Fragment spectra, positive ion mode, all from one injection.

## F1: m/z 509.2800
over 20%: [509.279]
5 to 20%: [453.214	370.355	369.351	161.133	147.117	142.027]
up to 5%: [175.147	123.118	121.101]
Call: Best ion formula, uncertain: C29H43NaO4P+. Another ion of the same compound would help confirm this. Observed at 8.3 min.

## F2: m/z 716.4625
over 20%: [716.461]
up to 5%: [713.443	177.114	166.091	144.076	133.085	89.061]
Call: Best ion formula, uncertain: C34H70NO12S+. This scan alone may not settle the call. Observed at 8.8 min.

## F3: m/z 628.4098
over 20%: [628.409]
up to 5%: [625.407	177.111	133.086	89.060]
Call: Tentatively CCCCCCCCC=CCCCCCCCCOCCOCCOCCOCCOCCOC(=O)CS(=O)(=O)O or a related isomer (C30H58O10S, [M+NH4]+). This scan alone may not settle the call. Observed at 8.9 min.
Peak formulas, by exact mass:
- 89.060 C4H9O2+
- 133.086 C6H13O3+
- 628.409 precursor
Chance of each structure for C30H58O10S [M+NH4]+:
- CCCCCCCCC=CCCCCCCCCOCCOCCOCCOCCOCCOC(=O)CS(=O)(=O)O, p=0.60
- other, p=0.40

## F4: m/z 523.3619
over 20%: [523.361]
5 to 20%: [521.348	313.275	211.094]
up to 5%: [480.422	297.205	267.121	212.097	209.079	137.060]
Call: Best ion formula, uncertain: C28H52NaO7+. Observed at 9.1 min.
Peak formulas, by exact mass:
- 137.060 C8H9O2+
- 209.079 C9H14NaO4+
- 211.094 C9H16NaO4+
- 267.121 C12H20NaO5+
- 297.205 C15H30NaO4+
- 313.275 C19H37O3+
- 523.361 precursor

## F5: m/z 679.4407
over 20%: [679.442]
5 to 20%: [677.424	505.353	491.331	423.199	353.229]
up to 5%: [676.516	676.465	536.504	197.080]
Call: Ion formula C36H64NaO10+; adduct and structure open. This scan alone may not settle the call. Observed at 9.5 min.

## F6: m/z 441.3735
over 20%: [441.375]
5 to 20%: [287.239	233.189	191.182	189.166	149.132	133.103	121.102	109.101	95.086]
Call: Best ion formula, uncertain: C30H49O2+. This scan alone may not settle the call. Observed at 9.5 min.

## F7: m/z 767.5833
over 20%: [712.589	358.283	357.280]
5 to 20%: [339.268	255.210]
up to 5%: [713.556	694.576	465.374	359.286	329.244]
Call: Tentatively CC(CCC(=O)OC1CCC2(C)C(CCC3C2CC(O)C2(C)C(C(C)CCC(=O)O)CCC32)C1)C1CCC2C3CCC4CC(O)CCC4(C)C3CC(O)C12C or a related isomer (C48H78O7, [M+H]+). Observed at 9.5 min.
Peak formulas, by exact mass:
- 255.210 C19H27+
- 339.268 C24H35O+
- 357.280 C24H37O2+
- 465.374 C32H49O2+
Chance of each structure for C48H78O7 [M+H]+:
- CC(CCC(=O)OC1CCC2(C)C(C1)CC(O)C1C2CCC2(C)C(C(C)CCC(=O)O)CCC12)C1CCC2C3C(O)CC4CC(O)CCC4(C)C3CCC12C, p=0.12
- CC(CCC(=O)OC1CCC2(C)C(CCC3C2CC(O)C2(C)C(C(C)CCC(=O)O)CCC32)C1)C1CCC2C3CCC4CC(O)CCC4(C)C3CC(O)C12C, p=0.08
- CC(CCC(=O)O)C1CCC2C3C(O)CC4CC(OC(=O)CCC(C)C5CCC6C7CCC8CC(O)CCC8(C)C7CC(O)C56C)CCC4(C)C3CCC12C, p=0.03
- CC(CCC(=O)OC1CCC2(C)C(C1)CC(O)C1C2CCC2(C)C(C(C)CCC(=O)O)CCC12)C1CCC2C3CC(O)C4CC(O)CCC4(C)C3CCC12C, p=0.03
- CC(CCC(=O)OC1CC2CC(O)CCC2(C)C2CCC3(C)C(C(C)CCC(=O)O)CCC3C12)C1CCC2C3C(O)CC4CC(O)CCC4(C)C3CCC12C, p=0.03
- other, p=0.71

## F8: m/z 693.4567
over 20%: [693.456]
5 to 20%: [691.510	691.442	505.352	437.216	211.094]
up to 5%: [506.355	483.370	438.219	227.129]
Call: Best ion formula, uncertain: C37H66NaO10+. Observed at 9.6 min.
Peak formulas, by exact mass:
- 211.094 C9H16NaO4+
- 227.129 C12H19O4+
- 437.216 C21H34NaO8+
- 483.370 C28H51O6+
- 693.456 precursor

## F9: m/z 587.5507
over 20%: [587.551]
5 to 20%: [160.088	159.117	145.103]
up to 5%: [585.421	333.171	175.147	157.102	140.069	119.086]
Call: Small ions: 159.117 C12H15+, 119.086 C9H11+. Observed at 9.6 min.

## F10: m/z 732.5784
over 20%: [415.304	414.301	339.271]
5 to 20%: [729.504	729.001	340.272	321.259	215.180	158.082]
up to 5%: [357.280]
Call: Likely formula C44H77NO7 ([M+H]+, ion C44H78NO7+). Observed at 9.8 min.
Peak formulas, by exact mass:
- 158.082 C7H12NO3+
- 215.180 C16H23+
- 321.259 C24H33+
- 357.280 C24H37O2+
- 414.301 C26H40NO3+
Chance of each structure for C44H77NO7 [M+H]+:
- CCCCCCC(O)CCCCCCCCCCC(=O)OC1CCC2(C)C(CCC3C2CC(O)C2(C)C(C(C)CCC(=O)NCC(=O)O)CCC32)C1 (in silico), p=0.16
- other, p=0.84

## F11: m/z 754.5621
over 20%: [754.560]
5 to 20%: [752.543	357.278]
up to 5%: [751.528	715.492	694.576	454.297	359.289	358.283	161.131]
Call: Best ion formula, uncertain: C44H77NNaO7+. Another ion of the same compound would help confirm this. Observed at 9.8 min.

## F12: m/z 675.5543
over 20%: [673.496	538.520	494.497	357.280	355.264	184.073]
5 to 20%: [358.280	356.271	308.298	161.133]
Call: Small ions: 161.133 C12H17+. Observed at 9.9 min.

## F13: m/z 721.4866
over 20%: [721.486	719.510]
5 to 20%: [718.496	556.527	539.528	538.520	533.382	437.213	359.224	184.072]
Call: Best ion formula, uncertain: C39H70NaO10+. This scan alone may not settle the call. Observed at 10.0 min.

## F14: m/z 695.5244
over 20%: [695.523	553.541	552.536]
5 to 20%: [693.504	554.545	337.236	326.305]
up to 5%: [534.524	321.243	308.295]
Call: Ion formula C42H72NaO6+; adduct and structure open. Another ion of the same compound would help confirm this. Some main peaks are unassigned, so the spectrum may be mixed. Observed at 10.1 min.

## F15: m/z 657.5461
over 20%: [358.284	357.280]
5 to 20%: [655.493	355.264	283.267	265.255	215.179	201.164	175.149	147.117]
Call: Likely formula C42H72O5 ([M+H]+, ion C42H73O5+). Observed at 10.2 min.
Peak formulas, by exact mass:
- 147.117 C11H15+
- 201.164 C15H21+
- 215.179 C16H23+
- 355.264 C24H35O2+
- 357.280 C24H37O2+
Chance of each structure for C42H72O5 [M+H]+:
- CCCCCCCCC=CCCCCCCCC(=O)OC1CCC2(C)C(CCC3C2CC(O)C2(C)C(C(C)CCC(=O)O)CCC32)C1, p=0.30
- CCCCCCCCC=CCCCCCCCC(=O)OC1CCC2(C)C(C1)CC(O)C1C2CCC2(C)C(C(C)CCC(=O)O)CCC12 (in silico), p=0.07
- other, p=0.63

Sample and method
Organism: Homo sapiens
Instrument: maXis
Preparation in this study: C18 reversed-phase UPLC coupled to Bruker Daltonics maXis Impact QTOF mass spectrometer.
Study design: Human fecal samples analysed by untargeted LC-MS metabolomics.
Material: feces
Method: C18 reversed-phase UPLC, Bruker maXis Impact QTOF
Data set: ONR - Human- QTOF
